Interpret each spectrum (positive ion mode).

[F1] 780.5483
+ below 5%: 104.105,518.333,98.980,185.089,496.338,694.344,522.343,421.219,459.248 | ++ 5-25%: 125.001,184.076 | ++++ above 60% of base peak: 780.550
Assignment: C44H79NO8P+; most likely C44H78NO8P as [M+H]+. No structure assigned. Eluted at 9.8 min.

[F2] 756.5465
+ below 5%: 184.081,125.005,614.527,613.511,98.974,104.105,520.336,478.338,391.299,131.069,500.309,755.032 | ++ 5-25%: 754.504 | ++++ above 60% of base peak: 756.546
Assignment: Ion formula probably C42H79NO8P+. A better scan would help confirm this. Eluted at 9.5 min.

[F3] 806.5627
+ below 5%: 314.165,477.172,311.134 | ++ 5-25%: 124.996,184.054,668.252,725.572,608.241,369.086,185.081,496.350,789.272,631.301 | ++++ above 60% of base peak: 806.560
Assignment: Ion formula probably C46H81NO8P+. A better scan would help confirm this. Eluted at 8.6 min.

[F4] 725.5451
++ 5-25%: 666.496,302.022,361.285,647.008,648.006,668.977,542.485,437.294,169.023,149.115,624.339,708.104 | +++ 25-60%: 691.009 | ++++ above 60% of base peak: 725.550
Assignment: Low-mass fragments fit 169.023 C6H5N2O4+, 149.115 C7H17O3+. No formula scored well. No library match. Eluted at 8.4 min.

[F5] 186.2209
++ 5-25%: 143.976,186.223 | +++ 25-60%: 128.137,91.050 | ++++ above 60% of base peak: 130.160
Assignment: The ion is C12H28N+. A better scan would help confirm this. Eluted at 9.7 min.

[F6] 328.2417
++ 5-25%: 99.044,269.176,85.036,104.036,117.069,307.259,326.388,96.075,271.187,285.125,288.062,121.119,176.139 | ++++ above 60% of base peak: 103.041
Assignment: Low-mass fragments fit 117.069 C9H9+, 99.044 C5H7O2+. No formula scored well. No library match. Eluted at 8.0 min.

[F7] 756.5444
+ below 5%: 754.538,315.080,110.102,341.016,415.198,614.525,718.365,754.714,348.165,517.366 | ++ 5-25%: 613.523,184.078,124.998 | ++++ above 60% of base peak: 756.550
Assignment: Ion formula probably C42H79NO8P+. A better scan would help confirm this. Eluted at 8.9 min.

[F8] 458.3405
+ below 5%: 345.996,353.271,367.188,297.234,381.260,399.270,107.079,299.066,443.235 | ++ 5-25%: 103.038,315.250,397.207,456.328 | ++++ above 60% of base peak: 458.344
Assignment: Precursor loses C3H9N to 399.270. Low-mass fragments fit 103.038 C4H7O3+. No formula scored well. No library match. Eluted at 8.5 min.

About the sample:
Source: Homo sapiens
Acquired on: micrOTOF-Q II
Study: Study on the metabolomics and lipidomics approach of cells infected by SARS-CoV-2 virus
Repository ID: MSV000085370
